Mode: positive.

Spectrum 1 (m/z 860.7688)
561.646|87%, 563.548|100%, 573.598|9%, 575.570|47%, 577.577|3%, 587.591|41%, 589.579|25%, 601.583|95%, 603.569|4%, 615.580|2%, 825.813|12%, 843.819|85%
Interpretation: The ion is C54H102NO6+. This scan alone may not settle the call. RT 1650 s.

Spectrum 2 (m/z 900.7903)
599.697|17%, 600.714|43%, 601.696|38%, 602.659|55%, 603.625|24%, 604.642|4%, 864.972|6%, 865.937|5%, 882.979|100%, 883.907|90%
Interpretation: Tentative composition C57H104NO6+. What was isolated is the M+2 isotope of that ion. RT 1641 s.

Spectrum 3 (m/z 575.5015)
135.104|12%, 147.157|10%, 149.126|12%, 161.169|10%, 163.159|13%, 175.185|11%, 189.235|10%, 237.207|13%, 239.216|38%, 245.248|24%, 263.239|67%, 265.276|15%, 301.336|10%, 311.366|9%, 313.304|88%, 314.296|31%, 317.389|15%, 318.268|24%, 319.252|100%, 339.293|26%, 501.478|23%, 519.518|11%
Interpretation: The ion is C37H67O4+. This scan alone may not settle the call. RT 1649 s.

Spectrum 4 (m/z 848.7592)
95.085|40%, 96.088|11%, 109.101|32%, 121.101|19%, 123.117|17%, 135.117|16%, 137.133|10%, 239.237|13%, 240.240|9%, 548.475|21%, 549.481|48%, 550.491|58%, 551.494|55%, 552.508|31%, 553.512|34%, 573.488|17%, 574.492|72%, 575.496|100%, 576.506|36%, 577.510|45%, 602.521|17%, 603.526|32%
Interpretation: The ion is C53H100NO6+. What was isolated is the M+2 isotope of that ion. RT 1644 s.

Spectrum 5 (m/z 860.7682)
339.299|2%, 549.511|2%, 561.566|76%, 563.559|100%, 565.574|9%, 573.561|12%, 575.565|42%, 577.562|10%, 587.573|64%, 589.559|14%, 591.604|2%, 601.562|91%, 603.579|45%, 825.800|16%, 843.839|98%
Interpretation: Tentative composition C54H102NO6+. RT 1658 s.

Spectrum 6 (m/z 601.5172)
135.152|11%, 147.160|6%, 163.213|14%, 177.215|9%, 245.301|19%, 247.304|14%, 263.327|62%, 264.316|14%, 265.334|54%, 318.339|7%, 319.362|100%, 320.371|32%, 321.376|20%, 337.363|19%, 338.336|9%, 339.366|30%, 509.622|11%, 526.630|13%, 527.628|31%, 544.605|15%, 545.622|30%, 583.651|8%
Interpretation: Tentative composition C39H69O4+. This scan alone may not settle the call. RT 1641 s.

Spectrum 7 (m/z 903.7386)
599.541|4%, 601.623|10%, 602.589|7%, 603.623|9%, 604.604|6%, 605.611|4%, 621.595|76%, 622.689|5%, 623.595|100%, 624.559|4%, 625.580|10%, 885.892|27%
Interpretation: C57H100NaO6+; most likely C57H100O6 as [M+Na]+. No structure assigned. Likely class: Glycerolipids. This scan alone may not settle the call. (p = 0.92). RT 1643 s.
Peak formulas, by exact mass: m/z 599.541 C40H71O3+; m/z 601.623 C40H82NaO+; m/z 623.595 C40H79O4+

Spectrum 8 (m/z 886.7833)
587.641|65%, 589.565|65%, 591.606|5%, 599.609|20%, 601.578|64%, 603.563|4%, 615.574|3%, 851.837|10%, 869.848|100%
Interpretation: Tentative composition C56H104NO6+. RT 1652 s.

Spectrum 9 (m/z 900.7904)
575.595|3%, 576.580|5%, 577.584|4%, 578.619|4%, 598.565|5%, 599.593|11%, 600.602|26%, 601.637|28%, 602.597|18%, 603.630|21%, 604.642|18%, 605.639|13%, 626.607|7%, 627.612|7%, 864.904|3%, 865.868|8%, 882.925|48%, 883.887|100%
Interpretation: Tentative composition C57H104NO6+. What was isolated is the M+2 isotope of that ion. RT 1651 s.

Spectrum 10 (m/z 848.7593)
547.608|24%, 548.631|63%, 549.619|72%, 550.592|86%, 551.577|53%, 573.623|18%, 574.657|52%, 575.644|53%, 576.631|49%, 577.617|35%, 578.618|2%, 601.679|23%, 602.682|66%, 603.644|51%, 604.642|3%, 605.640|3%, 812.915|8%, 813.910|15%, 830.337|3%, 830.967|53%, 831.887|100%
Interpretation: The ion is C53H100NO6+. What was isolated is the M+2 isotope of that ion. RT 1635 s.

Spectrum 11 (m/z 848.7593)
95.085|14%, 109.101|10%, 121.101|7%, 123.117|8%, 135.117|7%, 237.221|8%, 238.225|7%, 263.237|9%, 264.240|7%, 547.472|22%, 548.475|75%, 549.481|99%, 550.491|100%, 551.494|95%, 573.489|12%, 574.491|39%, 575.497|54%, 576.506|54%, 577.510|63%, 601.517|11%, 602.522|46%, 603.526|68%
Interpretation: The ion is C53H100NO6+. What was isolated is the M+2 isotope of that ion. RT 1634 s.

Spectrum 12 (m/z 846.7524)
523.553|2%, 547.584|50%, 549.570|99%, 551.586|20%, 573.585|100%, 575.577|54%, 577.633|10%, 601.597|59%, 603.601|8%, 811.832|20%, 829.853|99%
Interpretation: The ion is C53H100NO6+. This scan alone may not settle the call. RT 1643 s.

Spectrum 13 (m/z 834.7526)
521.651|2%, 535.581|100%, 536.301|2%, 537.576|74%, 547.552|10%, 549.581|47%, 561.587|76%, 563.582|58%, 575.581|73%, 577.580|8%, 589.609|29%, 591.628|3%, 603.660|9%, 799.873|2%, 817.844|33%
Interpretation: The ion is C52H100NO6+. This scan alone may not settle the call. RT 1649 s.

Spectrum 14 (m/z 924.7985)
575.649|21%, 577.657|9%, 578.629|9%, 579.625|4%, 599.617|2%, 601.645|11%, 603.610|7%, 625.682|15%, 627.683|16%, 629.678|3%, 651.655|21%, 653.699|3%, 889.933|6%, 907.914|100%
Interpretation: Tentative composition C59H106NO6+. Much of the strong signal is not assigned to this ion. RT 1653 s.

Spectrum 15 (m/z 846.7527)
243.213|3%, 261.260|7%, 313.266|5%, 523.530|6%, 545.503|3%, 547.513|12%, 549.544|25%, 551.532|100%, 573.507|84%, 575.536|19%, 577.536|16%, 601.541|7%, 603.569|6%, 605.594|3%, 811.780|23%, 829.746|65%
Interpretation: Tentative composition C53H100NO6+. RT 1651 s.

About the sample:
Mass spectrometer: LTQ Velos ETD
Run type: pooled QC
Method: LC-MS/MS lipidomics positive mode
Dataset: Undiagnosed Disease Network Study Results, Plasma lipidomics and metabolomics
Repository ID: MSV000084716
